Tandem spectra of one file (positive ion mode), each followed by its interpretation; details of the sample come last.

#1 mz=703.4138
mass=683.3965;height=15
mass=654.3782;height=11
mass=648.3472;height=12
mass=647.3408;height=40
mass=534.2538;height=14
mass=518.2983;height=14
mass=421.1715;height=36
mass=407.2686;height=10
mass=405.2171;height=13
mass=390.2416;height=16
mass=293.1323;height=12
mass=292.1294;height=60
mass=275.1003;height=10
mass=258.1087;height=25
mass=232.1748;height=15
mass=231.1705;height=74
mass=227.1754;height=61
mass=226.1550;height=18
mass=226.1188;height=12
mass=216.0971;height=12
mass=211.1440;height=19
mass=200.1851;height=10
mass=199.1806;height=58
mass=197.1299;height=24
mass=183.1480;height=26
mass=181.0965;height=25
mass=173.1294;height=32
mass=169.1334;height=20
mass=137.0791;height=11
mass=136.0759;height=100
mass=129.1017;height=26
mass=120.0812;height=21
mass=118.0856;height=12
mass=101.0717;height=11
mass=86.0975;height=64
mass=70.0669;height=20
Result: Fragments with one fitting formula: 120.0812 C8H10N+, 101.0717 C4H9N2O+. Commonly read as 120.0812 (phenylalanine immonium), though other structures fit. Retention 5.1 min.

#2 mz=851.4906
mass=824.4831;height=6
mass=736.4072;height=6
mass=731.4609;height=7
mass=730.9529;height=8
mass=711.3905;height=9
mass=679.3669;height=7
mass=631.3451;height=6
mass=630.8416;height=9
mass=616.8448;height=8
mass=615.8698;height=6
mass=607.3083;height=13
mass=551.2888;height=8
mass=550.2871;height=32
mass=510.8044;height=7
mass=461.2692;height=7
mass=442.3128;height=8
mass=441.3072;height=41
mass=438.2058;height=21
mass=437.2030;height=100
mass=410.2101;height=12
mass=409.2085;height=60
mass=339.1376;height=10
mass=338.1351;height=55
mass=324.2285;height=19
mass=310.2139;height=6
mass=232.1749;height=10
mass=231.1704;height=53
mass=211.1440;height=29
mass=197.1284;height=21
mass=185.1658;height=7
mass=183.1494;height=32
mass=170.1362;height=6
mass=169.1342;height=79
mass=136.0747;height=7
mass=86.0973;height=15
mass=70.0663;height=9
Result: Fragments with one fitting formula: 169.1342 C9H17N2O+, 86.0973 C5H12N+. Commonly read as 86.0973 (leucine or isoleucine immonium), though other structures fit. Retention 5.2 min.

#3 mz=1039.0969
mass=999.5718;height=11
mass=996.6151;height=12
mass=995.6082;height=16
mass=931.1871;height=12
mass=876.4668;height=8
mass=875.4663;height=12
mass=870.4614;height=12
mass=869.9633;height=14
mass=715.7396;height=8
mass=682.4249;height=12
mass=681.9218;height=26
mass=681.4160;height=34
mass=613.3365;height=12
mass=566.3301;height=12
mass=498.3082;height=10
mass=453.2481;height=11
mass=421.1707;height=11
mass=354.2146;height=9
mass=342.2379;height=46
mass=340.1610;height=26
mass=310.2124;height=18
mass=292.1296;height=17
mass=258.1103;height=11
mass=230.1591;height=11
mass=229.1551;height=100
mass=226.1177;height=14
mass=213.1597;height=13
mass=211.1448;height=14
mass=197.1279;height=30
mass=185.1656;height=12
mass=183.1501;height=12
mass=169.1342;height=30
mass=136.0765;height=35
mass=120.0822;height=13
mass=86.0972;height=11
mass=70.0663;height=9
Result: Fragments with one fitting formula: 169.1342 C9H17N2O+, 136.0765 C8H10NO+, 86.0972 C5H12N+. Commonly read as 136.0765 (tyrosine immonium), though other structures fit. Retention 5.2 min.

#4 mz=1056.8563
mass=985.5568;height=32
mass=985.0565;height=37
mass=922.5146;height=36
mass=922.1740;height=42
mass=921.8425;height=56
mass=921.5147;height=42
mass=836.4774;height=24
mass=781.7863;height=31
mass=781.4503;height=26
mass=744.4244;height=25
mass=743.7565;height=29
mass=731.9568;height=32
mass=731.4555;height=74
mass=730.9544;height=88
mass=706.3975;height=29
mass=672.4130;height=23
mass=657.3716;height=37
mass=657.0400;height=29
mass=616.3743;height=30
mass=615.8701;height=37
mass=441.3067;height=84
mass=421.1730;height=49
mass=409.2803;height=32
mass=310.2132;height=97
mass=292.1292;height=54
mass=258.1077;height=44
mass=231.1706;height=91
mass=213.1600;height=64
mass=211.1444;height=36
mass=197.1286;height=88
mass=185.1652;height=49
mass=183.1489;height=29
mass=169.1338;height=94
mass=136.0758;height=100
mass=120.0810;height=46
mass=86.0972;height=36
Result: Fragments with one fitting formula: 120.0810 C8H10N+, 86.0972 C5H12N+. Commonly read as 120.0810 (phenylalanine immonium), 86.0972 (leucine or isoleucine immonium), though other structures fit. Retention 5.2 min.

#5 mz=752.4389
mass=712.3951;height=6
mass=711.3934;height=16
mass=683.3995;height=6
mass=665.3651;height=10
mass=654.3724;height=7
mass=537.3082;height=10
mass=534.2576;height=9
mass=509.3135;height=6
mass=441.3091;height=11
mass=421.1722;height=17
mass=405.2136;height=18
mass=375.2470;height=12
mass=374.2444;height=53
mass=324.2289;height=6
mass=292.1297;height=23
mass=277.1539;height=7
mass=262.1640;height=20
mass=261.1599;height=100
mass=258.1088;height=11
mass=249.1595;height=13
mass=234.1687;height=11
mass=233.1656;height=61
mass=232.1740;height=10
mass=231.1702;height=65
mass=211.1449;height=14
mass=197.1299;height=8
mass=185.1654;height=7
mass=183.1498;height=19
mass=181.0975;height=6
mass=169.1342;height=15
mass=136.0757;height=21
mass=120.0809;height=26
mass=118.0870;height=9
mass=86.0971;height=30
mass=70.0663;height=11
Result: Fragments with one fitting formula: 169.1342 C9H17N2O+, 120.0809 C8H10N+, 118.0870 C5H12NO2+, 86.0971 C5H12N+. Commonly read as 120.0809 (phenylalanine immonium), 86.0971 (leucine or isoleucine immonium), though other structures fit. Retention 5.3 min.

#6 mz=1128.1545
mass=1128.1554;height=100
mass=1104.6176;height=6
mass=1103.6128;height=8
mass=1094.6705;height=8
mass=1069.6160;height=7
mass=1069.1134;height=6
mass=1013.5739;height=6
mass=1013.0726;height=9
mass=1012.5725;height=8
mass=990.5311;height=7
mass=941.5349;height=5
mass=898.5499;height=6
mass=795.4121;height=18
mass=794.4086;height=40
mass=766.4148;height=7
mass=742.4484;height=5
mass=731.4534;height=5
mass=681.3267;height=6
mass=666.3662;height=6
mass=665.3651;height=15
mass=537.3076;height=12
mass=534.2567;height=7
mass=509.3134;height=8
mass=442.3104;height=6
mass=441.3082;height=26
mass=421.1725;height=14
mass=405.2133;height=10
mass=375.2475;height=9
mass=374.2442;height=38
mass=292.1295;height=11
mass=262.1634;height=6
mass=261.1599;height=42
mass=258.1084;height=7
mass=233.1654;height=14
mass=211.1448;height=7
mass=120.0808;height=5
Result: Fragments with one fitting formula: 120.0808 C8H10N+. Retention 5.3 min.

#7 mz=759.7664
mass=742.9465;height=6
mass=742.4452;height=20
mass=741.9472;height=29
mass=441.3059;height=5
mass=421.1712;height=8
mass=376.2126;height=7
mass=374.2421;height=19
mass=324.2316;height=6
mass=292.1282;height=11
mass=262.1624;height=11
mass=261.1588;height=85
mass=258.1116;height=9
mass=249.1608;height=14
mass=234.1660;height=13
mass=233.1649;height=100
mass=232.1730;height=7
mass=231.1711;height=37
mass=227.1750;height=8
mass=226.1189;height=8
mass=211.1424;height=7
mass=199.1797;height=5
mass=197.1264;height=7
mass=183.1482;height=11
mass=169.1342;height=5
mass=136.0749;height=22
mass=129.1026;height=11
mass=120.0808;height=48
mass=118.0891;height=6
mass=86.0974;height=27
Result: Fragments with one fitting formula: 169.1342 C9H17N2O+, 129.1026 C6H13N2O+, 120.0808 C8H10N+, 86.0974 C5H12N+. Commonly read as 120.0808 (phenylalanine immonium), 86.0974 (leucine or isoleucine immonium), though other structures fit. Retention 5.3 min.

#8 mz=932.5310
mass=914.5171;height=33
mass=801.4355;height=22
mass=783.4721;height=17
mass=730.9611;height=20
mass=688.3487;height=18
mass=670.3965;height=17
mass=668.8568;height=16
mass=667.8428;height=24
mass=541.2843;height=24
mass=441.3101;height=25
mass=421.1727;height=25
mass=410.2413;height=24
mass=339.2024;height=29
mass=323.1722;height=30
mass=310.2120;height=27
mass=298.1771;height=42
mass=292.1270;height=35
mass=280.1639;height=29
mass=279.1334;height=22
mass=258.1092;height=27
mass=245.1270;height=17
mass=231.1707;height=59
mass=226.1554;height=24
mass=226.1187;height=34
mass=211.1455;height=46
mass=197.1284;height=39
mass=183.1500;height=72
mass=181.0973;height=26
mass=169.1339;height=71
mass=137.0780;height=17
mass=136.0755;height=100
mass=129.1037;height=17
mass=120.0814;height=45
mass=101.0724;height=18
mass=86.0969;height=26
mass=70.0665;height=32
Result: Fragments with one fitting formula: 120.0814 C8H10N+, 86.0969 C5H12N+. Commonly read as 120.0814 (phenylalanine immonium), 86.0969 (leucine or isoleucine immonium), though other structures fit. Retention 5.5 min.

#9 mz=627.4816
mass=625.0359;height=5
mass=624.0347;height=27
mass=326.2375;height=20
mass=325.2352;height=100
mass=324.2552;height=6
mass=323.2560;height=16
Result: Tentative composition C34H68NaO8+. Retention 7.7 min.
Peaks:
- 323.2560 C18H36NaO3+
- 325.2352 C17H34NaO4+

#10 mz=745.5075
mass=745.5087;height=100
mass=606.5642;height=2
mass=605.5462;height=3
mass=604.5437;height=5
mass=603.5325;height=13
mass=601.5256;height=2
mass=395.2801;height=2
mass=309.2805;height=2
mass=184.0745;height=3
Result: Likely formula C38H74O12 ([M+Na]+, ion C38H74NaO12+). This ion alone may not settle the call. Retention 8.9 min.
Peaks:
- 309.2805 C20H37O2+
- 395.2801 C23H39O5+
- 745.5087 C38H74NaO12+ (precursor)

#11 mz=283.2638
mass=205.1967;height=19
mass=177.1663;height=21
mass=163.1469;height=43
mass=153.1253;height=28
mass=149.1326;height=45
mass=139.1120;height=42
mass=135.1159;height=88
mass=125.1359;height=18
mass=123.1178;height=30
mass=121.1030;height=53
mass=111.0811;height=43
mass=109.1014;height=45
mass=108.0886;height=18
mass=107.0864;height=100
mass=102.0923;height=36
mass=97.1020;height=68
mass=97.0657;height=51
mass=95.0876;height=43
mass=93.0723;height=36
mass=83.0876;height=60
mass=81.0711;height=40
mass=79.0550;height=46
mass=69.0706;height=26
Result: Likely formula C18H34O2 ([M+H]+, ion C18H35O2+). Retention 9.0 min.

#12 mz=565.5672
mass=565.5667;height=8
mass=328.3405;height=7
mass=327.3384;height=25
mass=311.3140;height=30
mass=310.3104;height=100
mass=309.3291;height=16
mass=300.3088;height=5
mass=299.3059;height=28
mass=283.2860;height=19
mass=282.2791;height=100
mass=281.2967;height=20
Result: [M+H]+ of C36H72N2O2; a weak lead is N-[2-(hexadecanoylamino)ethyl]octadecanamide, CCCCCCCCCCCCCCCCCC(=O)NCCNC(=O)CCCCCCCCCCCCCCC or something close to it. Likely class: Fatty Acyls. Retention 9.3 min.
Chance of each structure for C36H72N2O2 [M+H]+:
- 0.43 N-[2-(hexadecanoylamino)ethyl]octadecanamide, CCCCCCCCCCCCCCCCCC(=O)NCCNC(=O)CCCCCCCCCCCCCCC
- 0.57 something else
Peaks:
- 281.2967 C18H37N2+
- 282.2791 C18H36NO+
- 299.3059 C18H39N2O+
- 310.3104 C20H40NO+
- 327.3384 C20H43N2O+
- 565.5667 C36H73N2O2+ (precursor)

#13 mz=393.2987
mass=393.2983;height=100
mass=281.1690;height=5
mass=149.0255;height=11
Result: The ion is C22H42NaO4+. This scan alone may not settle the call. Retention 9.7 min.

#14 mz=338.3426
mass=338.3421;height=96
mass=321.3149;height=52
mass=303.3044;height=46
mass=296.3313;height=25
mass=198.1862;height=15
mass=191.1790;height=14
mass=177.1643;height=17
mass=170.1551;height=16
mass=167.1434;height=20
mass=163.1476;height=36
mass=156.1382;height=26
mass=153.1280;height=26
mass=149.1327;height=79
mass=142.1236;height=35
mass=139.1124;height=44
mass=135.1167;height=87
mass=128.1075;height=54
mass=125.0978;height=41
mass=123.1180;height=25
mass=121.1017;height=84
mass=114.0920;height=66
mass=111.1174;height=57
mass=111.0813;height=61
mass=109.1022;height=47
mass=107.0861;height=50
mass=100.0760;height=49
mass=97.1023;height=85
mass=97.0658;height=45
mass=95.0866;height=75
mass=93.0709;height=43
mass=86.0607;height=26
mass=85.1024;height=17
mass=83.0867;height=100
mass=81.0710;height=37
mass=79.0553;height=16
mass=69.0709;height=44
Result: Likely formula C22H43NO ([M+H]+, ion C22H44NO+). Likely class: Fatty Acyls. Retention 9.7 min.
Peaks:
- 69.0709 C5H9+
- 79.0553 C6H7+
- 81.0710 C6H9+
- 83.0867 C6H11+
- 85.1024 C6H13+
- 86.0607 C4H8NO+
- 93.0709 C7H9+
- 95.0866 C7H11+
- 97.0658 C6H9O+
- 97.1023 C7H13+
- 100.0760 C5H10NO+
- 107.0861 C8H11+
- 109.1022 C8H13+
- 111.0813 C7H11O+
- 111.1174 C8H15+
- 114.0920 C6H12NO+
- 121.1017 C9H13+
- 123.1180 C9H15+
- 128.1075 C7H14NO+
- 135.1167 C10H15+
- 139.1124 C9H15O+
- 142.1236 C8H16NO+
- 149.1327 C11H17+
- 153.1280 C10H17O+
- 156.1382 C9H18NO+
- 163.1476 C12H19+
- 167.1434 C11H19O+
- 170.1551 C10H20NO+
- 177.1643 C13H21+
- 198.1862 C12H24NO+
- 296.3313 C20H42N+ loss of C2H2O
- 303.3044 C22H39+ loss of H2O + NH3
- 321.3149 C22H41O+ loss of NH3
- 338.3421 C22H44NO+ (precursor)

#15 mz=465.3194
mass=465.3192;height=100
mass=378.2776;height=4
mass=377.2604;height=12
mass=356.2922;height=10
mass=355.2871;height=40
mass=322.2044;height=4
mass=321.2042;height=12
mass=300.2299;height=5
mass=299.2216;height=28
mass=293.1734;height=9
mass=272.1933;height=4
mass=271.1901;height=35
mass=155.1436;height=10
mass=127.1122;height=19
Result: The ion is C25H46NaO6+. Likely class: Glycerolipids. Retention 9.9 min.
Peaks:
- 127.1122 C8H15O+
- 155.1436 C10H19O+
- 271.1901 C15H27O4+
- 293.1734 C15H26NaO4+
- 299.2216 C17H31O4+
- 321.2042 C17H30NaO4+
- 465.3192 C25H46NaO6+ (precursor)

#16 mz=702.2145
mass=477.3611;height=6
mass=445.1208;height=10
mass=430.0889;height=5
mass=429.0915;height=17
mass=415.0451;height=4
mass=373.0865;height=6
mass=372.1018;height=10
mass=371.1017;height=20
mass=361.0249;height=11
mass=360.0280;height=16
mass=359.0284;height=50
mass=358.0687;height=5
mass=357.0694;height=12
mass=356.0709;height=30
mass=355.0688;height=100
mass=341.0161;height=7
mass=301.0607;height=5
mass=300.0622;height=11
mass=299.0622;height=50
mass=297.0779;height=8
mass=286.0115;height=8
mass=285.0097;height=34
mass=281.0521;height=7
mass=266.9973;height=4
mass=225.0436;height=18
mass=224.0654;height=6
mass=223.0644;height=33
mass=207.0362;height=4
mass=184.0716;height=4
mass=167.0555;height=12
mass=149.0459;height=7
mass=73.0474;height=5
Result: Likely siloxane background ion. Retention 10.0 min.

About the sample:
Source given for the study: food metagenome
Instrument: maXis
This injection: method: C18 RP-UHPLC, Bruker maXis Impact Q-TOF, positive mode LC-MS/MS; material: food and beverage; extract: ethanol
Dataset: Global Foodomics dataset 3500
Repository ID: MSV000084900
